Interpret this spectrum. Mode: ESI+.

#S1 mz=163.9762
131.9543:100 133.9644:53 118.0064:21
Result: Likely inorganic or metal-containing ion. This scan alone may not settle the call. RT 1173 s.

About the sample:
MS platform: LTQ Orbitrap Velos (Thermo Scientific)
Preparation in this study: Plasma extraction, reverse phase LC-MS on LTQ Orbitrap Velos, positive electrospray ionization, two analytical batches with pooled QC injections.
Run type: pooled QC
Study: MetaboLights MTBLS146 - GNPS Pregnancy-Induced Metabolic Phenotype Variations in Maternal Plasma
Tags: Homo sapiens
